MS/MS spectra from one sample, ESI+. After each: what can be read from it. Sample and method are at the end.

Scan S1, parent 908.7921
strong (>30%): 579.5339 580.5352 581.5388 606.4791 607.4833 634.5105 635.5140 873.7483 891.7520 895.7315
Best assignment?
Tentative composition C55H106NO8+. A better scan would help confirm this. Elutes at 9.2 min.

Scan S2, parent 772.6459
strong (>30%): 549.4875 [C35H65O4+] 772.6420 [C48H86NO6+ precursor]
medium (5-30%): 473.3603 [C30H49O4+] 527.4108 [C34H55O4+]
weak (<5%): 161.1327 [C12H17+] 184.0749 [C12H10NO+] 499.3786 [C32H51O4+] 501.3934 [C32H53O4+] 518.4930 [C34H64NO2+] 544.5089 [C36H66NO2+]
Which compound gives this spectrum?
Tentative composition C48H86NO6+. Elutes at 9.2 min.

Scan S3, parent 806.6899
strong (>30%): 495.4397 [C31H59O4+] 806.6927 [C49H92NO7+ precursor]
medium (5-30%): 521.4559 [C33H61O4+] 523.4716 [C33H63O4+] 549.4871 [C35H65O4+] 550.4895 575.5026 [C37H67O4+] 577.5173 [C37H69O4+] 603.5339 [C39H71O4+] 789.6575 [C49H89O7+ (NH3 lost)]
What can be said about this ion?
Tentative composition C49H92NO7+. Elutes at 9.2 min.

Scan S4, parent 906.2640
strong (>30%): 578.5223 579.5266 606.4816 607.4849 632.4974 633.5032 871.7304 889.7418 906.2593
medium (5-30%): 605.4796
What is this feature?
Likely siloxane background ion. A better scan would help confirm this. Confidence 0.87. Elutes at 9.3 min.

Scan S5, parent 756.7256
strong (>30%): 756.7217 [C50H94NO3+ precursor]
medium (5-30%): 262.2525 [C18H32N+] 264.2686 [C18H34N+] 474.4657 [C32H60NO+] 500.4810 [C34H62NO+]
weak (<5%): 236.2365 [C16H30N+] 280.2647 [C18H34NO+] 495.4410 502.4982 [C34H64NO+] 738.6389
What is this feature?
A weak lead: Cer 50:4;O2, C50H93NO3, [M+H]+. Confidence 0.63. Elutes at 9.3 min.

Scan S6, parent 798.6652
strong (>30%): 575.5026 [C37H67O4+] 798.6650 [C50H88NO6+ precursor]
medium (5-30%): 217.0175 411.0472 501.3916 [C32H53O4+] 525.3923 [C34H53O4+] 605.0754 793.6310
weak (<5%): 184.0729 520.5065 [C34H66NO2+]
What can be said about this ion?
Tentative composition C50H88NO6+. Elutes at 9.3 min.

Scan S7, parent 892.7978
strong (>30%): 575.5012 [C37H67O4+] 577.5156 601.5166 603.5322 [C39H71O4+] 857.7566 [C55H101O6+ (H2O + NH3 lost)] 892.7883 [C55H106NO7+ precursor]
medium (5-30%): 592.5000 593.5054 [C36H67NO5+•] 619.5205 [C38H69NO5+•] 875.7659 [C55H103O7+ (NH3 lost)]
Which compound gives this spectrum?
The ion is C55H106NO7+. Confidence 0.99. Elutes at 9.4 min.

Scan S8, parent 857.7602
strong (>30%): 857.7579 [C55H101O6+ precursor]
medium (5-30%): 575.5041 [C37H67O4+] 601.5192 [C39H69O4+] 839.7490 [C55H99O5+ (H2O lost)]
weak (<5%): 313.2741 [C19H37O3+] 527.4824 [C36H63O2+] 545.4930 [C36H65O3+] 573.4877 [C37H65O4+] 577.5172 [C37H69O4+] 603.5339 [C39H71O4+]
What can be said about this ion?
Tentative composition C55H101O6+. Elutes at 9.4 min.

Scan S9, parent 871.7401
strong (>30%): 277.2169 [C18H29O2+] 577.5193 [C37H69O4+] 589.4829 [C37H65O5+] 615.4985 [C39H67O5+] 871.7379 [C55H99O7+ precursor]
weak (<5%): 179.1435 351.2540 587.4679 [C37H63O5+] 617.5134 747.6129
What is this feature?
Tentative composition C55H99O7+. Elutes at 9.4 min.

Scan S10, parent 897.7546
strong (>30%): 603.5342 615.4970 897.7517 [C55H102NaO7+ precursor]
medium (5-30%): 277.2166 [C18H29O2+] 613.4830 [C37H66NaO5+] 617.5133
weak (<5%): 179.1432 [C12H19O+] 339.2896 641.5114 [C39H70NaO5+] 894.9056
Best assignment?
Tentative composition C55H102NaO7+. Elutes at 9.4 min.

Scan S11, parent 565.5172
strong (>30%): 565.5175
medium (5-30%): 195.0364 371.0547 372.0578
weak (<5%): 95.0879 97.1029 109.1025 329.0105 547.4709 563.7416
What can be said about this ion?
Not annotated. Elutes at 9.5 min.

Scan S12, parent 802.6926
strong (>30%): 505.4251 [C32H57O4+] 507.4406 [C32H59O4+] 520.5085 [C34H66NO2+] 522.5237 [C34H68NO2+] 540.5344 [C34H70NO3+] 784.7530
medium (5-30%): 543.4405 [C35H59O4+] 545.4558 [C35H61O4+] 559.4706 [C36H63O4+] 785.6633 [C50H89O6+ (NH3 lost)]
Best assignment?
Tentative composition C50H92NO6+. Confidence 0.66. Elutes at 9.5 min.

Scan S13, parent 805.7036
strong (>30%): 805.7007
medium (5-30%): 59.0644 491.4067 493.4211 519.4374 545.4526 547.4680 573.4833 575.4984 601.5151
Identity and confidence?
No annotation. Elutes at 9.5 min.

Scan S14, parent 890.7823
strong (>30%): 575.5029 [C37H67O4+] 577.5177 [C37H69O4+] 591.4968 [C37H67O5+] 617.5124 [C39H69O5+] 873.7524 [C55H101O7+ (NH3 lost)] 890.7767 [C55H104NO7+ precursor]
medium (5-30%): 589.4827 [C37H65O5+] 593.5117 [C37H69O5+] 603.5339 [C39H71O4+] 619.5283 [C39H71O5+]
Which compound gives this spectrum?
Tentative composition C55H104NO7+. Elutes at 9.5 min.

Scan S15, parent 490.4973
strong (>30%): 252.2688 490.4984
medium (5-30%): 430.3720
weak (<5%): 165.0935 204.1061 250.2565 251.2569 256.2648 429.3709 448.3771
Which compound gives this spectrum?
Candidate ion formulas, none certain: C33H64NO+ (40% of fragment height). Elutes at 9.7 min.

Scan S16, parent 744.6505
strong (>30%): 468.4132 469.4174 470.4179 [C28H56NO4+] 471.4212 497.4464 498.4495 [C30H60NO4+] 499.4535 [C34H59O2+] 525.4791 526.4818 [C32H64NO4+] 527.4840 [C36H63O2+]
What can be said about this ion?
Tentative composition C47H86NO5+. Confidence 0.55. Elutes at 9.7 min.

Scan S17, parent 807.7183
strong (>30%): 807.7146 [C49H95N2O6+ precursor]
medium (5-30%): 59.0647 493.4218 [C26H57N2O6+] 495.4371 519.4368 [C28H59N2O6+] 521.4523 [C28H61N2O6+] 547.4678 [C30H63N2O6+] 549.4832 [C30H65N2O6+] 575.4984 [C32H67N2O6+]
weak (<5%): 510.4550 [C31H60NO4+]
Identity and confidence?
Tentative composition C49H95N2O6+. This ion alone may not settle the call. Confidence 0.71. Elutes at 9.7 min.

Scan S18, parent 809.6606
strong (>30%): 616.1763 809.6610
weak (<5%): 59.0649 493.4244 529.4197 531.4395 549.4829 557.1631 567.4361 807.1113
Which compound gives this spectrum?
Tentative composition C50H90NaO6+. This ion alone may not settle the call. Elutes at 9.7 min.

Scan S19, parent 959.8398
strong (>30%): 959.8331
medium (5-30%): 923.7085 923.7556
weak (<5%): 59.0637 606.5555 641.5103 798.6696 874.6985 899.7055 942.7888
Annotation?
Tentative composition C59H111N2O7+. This ion alone may not settle the call. Elutes at 9.7 min.

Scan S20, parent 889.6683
strong (>30%): 889.6738 [C55H94KO6+ precursor]
medium (5-30%): 602.5233 [C41H71K+•] 873.6926
weak (<5%): 575.5057 [C37H67O4+] 576.5050 [C39H69K+•] 578.5190 [C39H71K+•] 601.5195 [C39H69O4+] 604.5359 [C41H73K+•] 633.5433 [C40H73O5+] 872.7405
Best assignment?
Tentative composition C55H94KO6+. Elutes at 9.8 min.

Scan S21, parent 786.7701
strong (>30%): 786.7684 [C52H100NO3+ precursor]
medium (5-30%): 264.2678 [C18H34N+] 502.4959 [C34H64NO+]
weak (<5%): 184.0728 236.2358 504.5149 [C34H66NO+] 506.5272 [C34H68NO+] 516.5173 [C35H66NO+] 530.5270 [C36H68NO+] 586.5922 [C40H76NO+]
Identity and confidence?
Tentative composition C52H100NO3+. Confidence 0.65. Elutes at 9.8 min.
Possible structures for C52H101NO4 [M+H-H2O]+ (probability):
CCCCCCCCCCCCCC=CC(O)C(COC(=O)CCCCCCCCCCCCCCCCC)NC(=O)CCCCCCCCCCCCCCC (0.14)
CCCCCCCCCCCCCC=CC(O)C(COC(=O)CCCCCCCCCCCCCCC)NC(=O)CCCCCCCCCCCCCCCCC (0.07)
something else (0.79)

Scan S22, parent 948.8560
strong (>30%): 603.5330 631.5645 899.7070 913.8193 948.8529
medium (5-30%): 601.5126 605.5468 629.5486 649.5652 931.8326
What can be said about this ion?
Mass differences fit NH3 to 931.8326, H2O + NH3 to 913.8193. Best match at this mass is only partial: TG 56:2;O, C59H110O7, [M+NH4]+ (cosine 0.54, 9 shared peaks). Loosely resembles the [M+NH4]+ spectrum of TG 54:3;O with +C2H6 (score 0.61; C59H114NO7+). Elutes at 9.8 min.

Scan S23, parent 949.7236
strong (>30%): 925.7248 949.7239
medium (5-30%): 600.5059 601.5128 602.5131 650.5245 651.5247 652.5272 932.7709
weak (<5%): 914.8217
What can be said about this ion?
The ion is C61H98NaO6+. This ion alone may not settle the call. Elutes at 9.9 min.

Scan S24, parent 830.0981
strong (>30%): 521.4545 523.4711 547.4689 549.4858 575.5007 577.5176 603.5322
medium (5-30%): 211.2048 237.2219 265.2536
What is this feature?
Unknown. Elutes at 10.0 min.

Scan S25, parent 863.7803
strong (>30%): 863.7791 [C53H103N2O6+ precursor]
medium (5-30%): 59.0646 563.4969 [C31H67N2O6+] 564.5009 [C35H66NO4+] 565.5112 566.5129 [C35H68NO4+] 603.5258 [C38H69NO4+•] 604.5292 [C38H70NO4+]
weak (<5%): 561.4856 589.5121 [C33H69N2O6+]
Which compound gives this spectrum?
Tentative composition C53H103N2O6+. This ion alone may not settle the call. Confidence 0.80. Elutes at 10.2 min.

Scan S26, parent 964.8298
strong (>30%): 603.5328 [C39H71O4+] 653.5496 [C43H73O4+] 964.8271 [C62H110NO6+ precursor]
medium (5-30%): 615.5393 617.5477 [C40H73O4+] 651.5345 [C43H71O4+] 665.5543 [C44H73O4+] 667.5703 [C44H75O4+] 882.7593 [C56H100NO6+ (C6H10 lost)] 935.7938 [C60H105NO6+•]
Best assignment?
Tentative composition C62H110NO6+. Class: Glycerolipids. Confidence 0.84. Elutes at 10.5 min.

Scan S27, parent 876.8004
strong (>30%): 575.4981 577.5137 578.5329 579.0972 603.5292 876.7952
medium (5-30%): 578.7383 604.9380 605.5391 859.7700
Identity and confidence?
The ion is C55H106NO6+. A better scan would help confirm this. Elutes at 10.5 min.

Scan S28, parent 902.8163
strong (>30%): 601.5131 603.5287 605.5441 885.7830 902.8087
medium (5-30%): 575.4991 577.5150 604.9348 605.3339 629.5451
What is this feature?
The ion is C57H108NO6+. This ion alone may not settle the call. Elutes at 10.6 min.

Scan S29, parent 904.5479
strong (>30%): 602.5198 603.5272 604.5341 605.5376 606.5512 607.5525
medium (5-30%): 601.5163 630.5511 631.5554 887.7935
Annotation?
Tentative composition C42H82NO19+. This spectrum alone may not be enough to confirm it. Elutes at 10.6 min.

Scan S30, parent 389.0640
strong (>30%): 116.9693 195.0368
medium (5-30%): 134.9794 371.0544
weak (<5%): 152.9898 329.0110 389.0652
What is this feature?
The ion at 195.0368 would be the monomer if this is a proton-bound dimer. Mass differences fit H2O to 371.0544. Elutes at 10.6 min.

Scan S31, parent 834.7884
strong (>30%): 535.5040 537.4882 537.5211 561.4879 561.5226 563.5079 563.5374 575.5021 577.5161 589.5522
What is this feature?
No annotation. Elutes at 10.7 min.

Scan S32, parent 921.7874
strong (>30%): 921.7881 [C58H106NaO6+ precursor]
medium (5-30%): 577.5143 [C35H70NaO4+] 579.5299 [C35H72NaO4+] 605.5460 [C37H74NaO4+]
weak (<5%): 59.0638 239.2364 [C16H31O+] 265.2517 549.4836 [C33H66NaO4+] 551.4993 [C33H68NaO4+] 578.5196
What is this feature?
Tentative composition C58H106NaO6+. Elutes at 10.7 min.

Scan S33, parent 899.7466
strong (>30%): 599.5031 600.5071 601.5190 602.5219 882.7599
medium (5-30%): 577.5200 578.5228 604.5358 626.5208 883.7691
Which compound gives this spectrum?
The ion is C55H104KO6+. This ion alone may not settle the call. Elutes at 10.7 min.

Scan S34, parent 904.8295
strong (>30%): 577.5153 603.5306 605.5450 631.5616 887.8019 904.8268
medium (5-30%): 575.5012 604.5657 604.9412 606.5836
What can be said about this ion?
Tentative composition C57H110NO6+. This ion alone may not settle the call. Elutes at 10.7 min.

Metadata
Species: Homo sapiens
Material: white subcutaneous adipose tissue
Method: QTOF positive mode
Data set: Metabolomics Workbench ST000662 - GNPS - Lipidomics of hormone-sensitive lipase variants
Keywords: Metabolomics Workbench, ST000662, MS analysis
Repository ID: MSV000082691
